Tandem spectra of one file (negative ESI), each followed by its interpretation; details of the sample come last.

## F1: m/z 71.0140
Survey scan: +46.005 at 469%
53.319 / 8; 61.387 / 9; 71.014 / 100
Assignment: Composition C3H3O2-; not identified further. May be an in-source fragment. RT 9.6 min. Collision energy 53.

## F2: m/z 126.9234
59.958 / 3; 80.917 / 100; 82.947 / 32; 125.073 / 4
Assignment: Reads as inorganic or metal-containing ion. (p = 0.65) The spectrum may be mixed. RT 7.3 min. Collision energy 53.

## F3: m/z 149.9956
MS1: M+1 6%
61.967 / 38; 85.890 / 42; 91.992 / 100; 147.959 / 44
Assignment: Reads as inorganic or metal-containing ion. (p = 0.65). RT 14.0 min. Collision energy 53.

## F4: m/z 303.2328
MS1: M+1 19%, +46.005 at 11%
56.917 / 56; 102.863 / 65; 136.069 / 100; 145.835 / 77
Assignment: Tentative composition C20H31O2-. Some main peaks are unassigned, so the spectrum may be mixed. RT 14.1 min. Collision energy 53.

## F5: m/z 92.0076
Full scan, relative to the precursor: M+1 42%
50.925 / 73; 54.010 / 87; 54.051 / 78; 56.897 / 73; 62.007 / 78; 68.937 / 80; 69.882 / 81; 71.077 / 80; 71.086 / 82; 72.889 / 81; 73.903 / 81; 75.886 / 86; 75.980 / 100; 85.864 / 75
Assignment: Reads as inorganic or metal-containing ion. (p = 0.65). RT 8.5 min. Collision energy 53.

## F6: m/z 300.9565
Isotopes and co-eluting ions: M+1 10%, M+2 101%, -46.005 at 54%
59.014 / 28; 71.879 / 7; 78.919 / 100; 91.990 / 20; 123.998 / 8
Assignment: Low-mass fragments fit 59.014 C2H3O2-. Tentative formulas, best first: C7H10BrO8-, score 0.10. RT 7.2 min. Collision energy 53.

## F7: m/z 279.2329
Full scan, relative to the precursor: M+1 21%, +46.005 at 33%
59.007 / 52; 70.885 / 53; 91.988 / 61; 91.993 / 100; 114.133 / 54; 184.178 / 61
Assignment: Tentative composition C18H31O2-. Some main peaks are unassigned, so the spectrum may be mixed. RT 13.5 min. Collision energy 53.

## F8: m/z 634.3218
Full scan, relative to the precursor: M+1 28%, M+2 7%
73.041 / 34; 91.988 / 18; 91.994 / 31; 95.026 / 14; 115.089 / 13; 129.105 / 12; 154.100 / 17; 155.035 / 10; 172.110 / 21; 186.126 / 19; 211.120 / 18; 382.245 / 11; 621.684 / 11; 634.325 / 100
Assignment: Low-mass fragments fit 155.035 C7H7O4-, 73.041 C2H5N2O-. RT 9.0 min. Collision energy 53.

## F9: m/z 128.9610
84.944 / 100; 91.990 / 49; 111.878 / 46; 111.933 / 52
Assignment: Reads as inorganic or metal-containing ion. (p = 0.65) The spectrum may be mixed. RT 12.1 min. Collision energy 53.

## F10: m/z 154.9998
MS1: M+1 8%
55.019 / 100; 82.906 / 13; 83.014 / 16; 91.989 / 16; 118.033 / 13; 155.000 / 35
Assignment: Low-mass fragments fit 83.014 C4H3O2-. RT 10.6 min. Collision energy 53.

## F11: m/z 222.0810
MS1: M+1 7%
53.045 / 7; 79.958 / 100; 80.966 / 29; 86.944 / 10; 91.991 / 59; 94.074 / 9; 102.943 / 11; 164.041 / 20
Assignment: Probably not a sample metabolite as such: calcium adduct ion, CaC10H16NO2-. This scan alone may not settle the call. (p = 0.72). RT 6.5 min. Collision energy 53.

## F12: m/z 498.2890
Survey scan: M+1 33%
63.962 / 100; 64.970 / 13 (HO2S-); 79.958 / 26; 91.992 / 55; 145.080 / 10; 150.170 / 11; 168.073 / 13; 250.817 / 12; 370.276 / 30 (C24H36NO2- (loss of C2H8O4S)); 498.292 / 57 (precursor)
Assignment: Tentative composition C26H44NO6S-. Class: Steroids and steroid derivatives. (p = 0.68). RT 7.7 min. Collision energy 53.

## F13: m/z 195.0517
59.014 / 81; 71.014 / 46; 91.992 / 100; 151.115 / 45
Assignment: Tentative composition C6H11O7-. This ion alone may not settle the call. The spectrum may be mixed. RT 8.6 min. Collision energy 53.

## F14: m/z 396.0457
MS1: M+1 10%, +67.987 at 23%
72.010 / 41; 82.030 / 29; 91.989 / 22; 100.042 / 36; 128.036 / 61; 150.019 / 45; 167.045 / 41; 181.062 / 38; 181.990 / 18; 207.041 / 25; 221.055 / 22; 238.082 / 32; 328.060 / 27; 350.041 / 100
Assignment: Probably not a sample metabolite as such: magnesium adduct ion, MgC14H15N3O7Cl-. (p = 0.53). RT 11.6 min. Collision energy 53.

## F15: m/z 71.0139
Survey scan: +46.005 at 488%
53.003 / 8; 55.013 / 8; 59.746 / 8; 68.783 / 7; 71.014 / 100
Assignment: Tentative composition C3H3O2-. May be an in-source fragment. RT 7.1 min. Collision energy 53.

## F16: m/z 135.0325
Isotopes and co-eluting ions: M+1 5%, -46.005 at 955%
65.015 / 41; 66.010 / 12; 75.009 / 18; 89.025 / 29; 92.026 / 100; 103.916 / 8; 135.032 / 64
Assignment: Precursor loses HNCO to 92.026. RT 8.5 min. Collision energy 53.

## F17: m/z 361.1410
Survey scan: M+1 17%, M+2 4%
82.018 / 50 (C3H2N2O-•); 90.104 / 55; 91.989 / 100; 93.036 / 83 (C6H5O-); 119.052 / 73; 131.824 / 48; 163.041 / 78 (C9H7O3- (loss of C9H14N2O3)); 180.067 / 78 (C9H10NO3- (loss of C9H11NO3)); 283.048 / 64 (C15H9NO5-•)
Assignment: Composition C18H21N2O6-; not identified further. This scan alone may not settle the call. (p = 0.90). RT 10.0 min. Collision energy 53.

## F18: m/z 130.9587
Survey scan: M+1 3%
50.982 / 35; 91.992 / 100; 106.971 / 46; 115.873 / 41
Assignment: Reads as inorganic or metal-containing ion. (p = 0.65). RT 10.7 min. Collision energy 53.

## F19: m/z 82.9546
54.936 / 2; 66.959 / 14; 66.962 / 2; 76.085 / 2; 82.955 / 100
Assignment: Reads as inorganic or metal-containing ion. (p = 0.65) The spectrum may be mixed. RT 10.2 min. Collision energy 53.

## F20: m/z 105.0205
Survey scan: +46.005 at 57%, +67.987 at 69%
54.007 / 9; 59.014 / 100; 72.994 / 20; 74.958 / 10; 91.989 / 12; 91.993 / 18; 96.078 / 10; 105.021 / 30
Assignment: Precursor loses CH4O to 72.994. Low-mass fragments fit 72.994 C2HO3-, 59.014 C2H3O2-. RT 12.7 min. Collision energy 53.

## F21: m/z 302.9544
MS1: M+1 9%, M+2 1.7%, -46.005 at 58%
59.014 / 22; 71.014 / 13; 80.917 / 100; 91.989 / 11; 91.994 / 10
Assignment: Low-mass fragments fit 71.014 C3H3O2-, 59.014 C2H3O2-. RT 7.2 min. Collision energy 53.

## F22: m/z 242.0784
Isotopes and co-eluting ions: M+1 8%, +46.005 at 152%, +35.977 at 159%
54.055 / 5; 61.988 / 100; 65.015 / 6 (C3HN2- (loss of C6H11NO5)); 69.940 / 5; 83.973 / 5; 91.993 / 9; 102.964 / 6; 193.862 / 6; 240.171 / 6
Assignment: Tentative composition C9H12N3O5-. (p = 0.74). RT 9.4 min. Collision energy 53.

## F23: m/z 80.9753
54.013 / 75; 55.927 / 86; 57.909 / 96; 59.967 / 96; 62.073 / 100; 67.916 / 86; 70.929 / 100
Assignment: Reads as inorganic or metal-containing ion. (p = 0.65). RT 12.3 min. Collision energy 53.

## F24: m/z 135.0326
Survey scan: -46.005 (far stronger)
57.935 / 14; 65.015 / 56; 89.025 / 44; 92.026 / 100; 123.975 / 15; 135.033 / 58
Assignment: Precursor loses HNCO to 92.026. RT 6.1 min. Collision energy 53.

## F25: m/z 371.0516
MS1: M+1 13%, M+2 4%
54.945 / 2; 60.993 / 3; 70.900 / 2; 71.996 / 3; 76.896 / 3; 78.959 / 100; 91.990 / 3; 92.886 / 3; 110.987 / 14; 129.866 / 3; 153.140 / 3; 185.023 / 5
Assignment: Reads as inorganic or metal-containing ion. (p = 0.65). RT 10.4 min. Collision energy 53.

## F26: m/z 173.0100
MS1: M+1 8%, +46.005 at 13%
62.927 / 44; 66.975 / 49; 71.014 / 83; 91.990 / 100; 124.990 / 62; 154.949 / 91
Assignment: C6H5O6-; most likely C6H6O6 as [M-H]-. No structure assigned. RT 12.9 min. Collision energy 53.

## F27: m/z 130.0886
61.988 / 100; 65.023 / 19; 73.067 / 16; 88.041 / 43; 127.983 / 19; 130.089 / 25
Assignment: Precursor loses C3H6 to 88.041. Low-mass fragments fit 88.041 C3H6NO2-. The spectrum may be mixed. RT 12.6 min. Collision energy 53.

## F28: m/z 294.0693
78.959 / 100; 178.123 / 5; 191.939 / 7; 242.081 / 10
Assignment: [M+Cl]- of C8H20NO6P, probably Glycero-3-phosphocholine, C[N+](C)(C)CCOP(=O)([O-])OCC(O)CO. Class: Glycerophospholipids. What was isolated is the M+2 isotope of that ion. (p = 0.75). RT 13.5 min. Collision energy 53.

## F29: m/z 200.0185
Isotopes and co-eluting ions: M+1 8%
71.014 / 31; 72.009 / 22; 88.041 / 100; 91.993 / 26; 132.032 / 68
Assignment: Low-mass fragments fit 72.009 C2H2NO2-, 71.014 C3H3O2-. RT 12.1 min. Collision energy 53.

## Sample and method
Species: Mus musculus
MS platform: Thermo Q Exactive Orbitrap
This injection: material: duodenum intestinal content; treatment: vehicle (saline); time: 4 h after injection; chromatography: HILIC; Merck SeQuant ZIC-HILIC (150 x 2.1 mm, 5 µm); treatment group: Vehicle; sample source: Intestinal content
Data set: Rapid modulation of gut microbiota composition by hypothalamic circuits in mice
